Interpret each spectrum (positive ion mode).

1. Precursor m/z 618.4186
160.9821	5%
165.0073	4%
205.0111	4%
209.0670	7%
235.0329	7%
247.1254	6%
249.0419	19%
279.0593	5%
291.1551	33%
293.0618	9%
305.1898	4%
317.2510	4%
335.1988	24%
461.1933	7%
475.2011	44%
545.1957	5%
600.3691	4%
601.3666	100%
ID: The ion is C32H60NO10+. A better scan would help confirm this. Some main peaks are unassigned, so the spectrum may be mixed. Retention 17.3 min.

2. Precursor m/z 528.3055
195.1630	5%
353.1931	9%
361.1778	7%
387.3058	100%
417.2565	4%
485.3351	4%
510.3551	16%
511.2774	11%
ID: The ion is C27H47NO7P+. A better scan would help confirm this. Retention 17.4 min.

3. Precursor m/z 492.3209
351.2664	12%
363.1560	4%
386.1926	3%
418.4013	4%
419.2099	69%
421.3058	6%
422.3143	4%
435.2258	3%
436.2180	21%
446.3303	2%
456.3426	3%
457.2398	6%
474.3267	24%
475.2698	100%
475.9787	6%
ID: Best ion formula, uncertain: C28H47NO4P+. A better scan would help confirm this. Some main peaks are unassigned, so the spectrum may be mixed. Retention 17.6 min.

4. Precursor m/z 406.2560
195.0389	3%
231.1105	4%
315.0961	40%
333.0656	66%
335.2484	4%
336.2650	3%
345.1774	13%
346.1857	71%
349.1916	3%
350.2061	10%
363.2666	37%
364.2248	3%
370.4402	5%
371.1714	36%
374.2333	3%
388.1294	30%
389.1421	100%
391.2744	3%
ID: Best ion formula, uncertain: C23H36NO5+. A better scan would help confirm this. Some main peaks are unassigned, so the spectrum may be mixed. Retention 17.6 min.

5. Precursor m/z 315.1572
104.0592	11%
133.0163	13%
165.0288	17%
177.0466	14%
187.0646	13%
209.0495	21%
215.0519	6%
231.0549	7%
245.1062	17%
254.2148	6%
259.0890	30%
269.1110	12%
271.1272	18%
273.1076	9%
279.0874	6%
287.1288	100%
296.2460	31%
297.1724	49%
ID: Best ion formula, uncertain: C19H23O4+. A better scan would help confirm this. Retention 17.6 min.

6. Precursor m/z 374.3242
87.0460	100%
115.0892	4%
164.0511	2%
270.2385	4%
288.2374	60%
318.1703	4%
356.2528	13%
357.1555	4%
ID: Best ion formula, uncertain: C21H44NO4+. A better scan would help confirm this. Some main peaks are unassigned, so the spectrum may be mixed. Retention 17.8 min.

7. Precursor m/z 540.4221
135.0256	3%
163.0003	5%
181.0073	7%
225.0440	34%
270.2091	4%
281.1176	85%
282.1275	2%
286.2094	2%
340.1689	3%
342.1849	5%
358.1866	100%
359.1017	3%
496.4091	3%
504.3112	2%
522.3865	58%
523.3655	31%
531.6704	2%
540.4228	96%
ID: Best ion formula, uncertain: C31H58NO6+. A better scan would help confirm this. Retention 17.9 min.

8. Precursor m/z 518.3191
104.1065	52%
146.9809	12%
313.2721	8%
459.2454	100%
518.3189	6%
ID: Likely the lipid LPC 16:0 (C24H50NO7P, [M+Na]+). (p = 0.73). Retention 18.0 min.

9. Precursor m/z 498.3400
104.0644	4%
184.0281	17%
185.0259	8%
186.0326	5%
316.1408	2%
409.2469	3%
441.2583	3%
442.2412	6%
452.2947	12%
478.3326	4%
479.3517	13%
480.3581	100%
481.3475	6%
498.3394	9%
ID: Best ion formula, uncertain: C27H48NO7+. A better scan would help confirm this. Some main peaks are unassigned, so the spectrum may be mixed. Retention 18.1 min.

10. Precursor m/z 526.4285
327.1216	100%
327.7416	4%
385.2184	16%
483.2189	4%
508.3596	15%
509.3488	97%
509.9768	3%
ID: The ion is C27H60NO8+. A better scan would help confirm this. Some main peaks are unassigned, so the spectrum may be mixed. Retention 18.1 min.

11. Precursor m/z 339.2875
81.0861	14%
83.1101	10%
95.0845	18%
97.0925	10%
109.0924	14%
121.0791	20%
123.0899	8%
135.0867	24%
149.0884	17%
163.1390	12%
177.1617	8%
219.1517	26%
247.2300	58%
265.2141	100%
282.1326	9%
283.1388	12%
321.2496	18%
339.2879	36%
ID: Fragment formulas: 265.2141 C17H29O2+, 95.0845 C7H11+. Best ion formula, uncertain: C21H39O3+. Some main peaks are unassigned, so the spectrum may be mixed. Retention 18.2 min.

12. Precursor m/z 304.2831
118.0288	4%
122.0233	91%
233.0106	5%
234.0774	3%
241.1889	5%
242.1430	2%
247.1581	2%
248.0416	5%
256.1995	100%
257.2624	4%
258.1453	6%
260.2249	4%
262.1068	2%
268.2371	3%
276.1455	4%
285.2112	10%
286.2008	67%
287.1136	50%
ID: Best ion formula, uncertain: C17H38NO3+. A better scan would help confirm this. Retention 18.2 min.

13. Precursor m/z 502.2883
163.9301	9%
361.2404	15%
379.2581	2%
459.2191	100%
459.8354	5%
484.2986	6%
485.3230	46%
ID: The ion is C23H46NNaO7P+. A better scan would help confirm this. Some main peaks are unassigned, so the spectrum may be mixed. Retention 18.3 min.

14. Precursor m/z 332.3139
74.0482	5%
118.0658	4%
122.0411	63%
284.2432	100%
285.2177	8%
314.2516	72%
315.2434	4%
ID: The ion is C19H42NO3+. A better scan would help confirm this. Retention 18.3 min.

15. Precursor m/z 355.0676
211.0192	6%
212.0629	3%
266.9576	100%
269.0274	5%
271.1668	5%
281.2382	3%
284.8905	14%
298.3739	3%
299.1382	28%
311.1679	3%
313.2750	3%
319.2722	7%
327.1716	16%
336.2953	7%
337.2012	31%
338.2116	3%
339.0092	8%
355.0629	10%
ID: Reads as siloxane background ion. A better scan would help confirm this. (p = 0.93). Retention 18.3 min.

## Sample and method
Sample origin: Homo sapiens
Mass spectrometer: LTQ Orbitrap Velos
Study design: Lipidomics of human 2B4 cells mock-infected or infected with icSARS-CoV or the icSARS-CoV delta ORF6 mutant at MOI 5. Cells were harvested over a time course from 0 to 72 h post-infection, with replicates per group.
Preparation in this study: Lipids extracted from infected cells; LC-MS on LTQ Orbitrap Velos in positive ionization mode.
Strain: 2B4
Method: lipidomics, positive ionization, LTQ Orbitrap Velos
Time: 0 h post-infection
Dose: MOI 5
Treatment: icSARS-CoV delta ORF6 mutant infection
Material: cells
Data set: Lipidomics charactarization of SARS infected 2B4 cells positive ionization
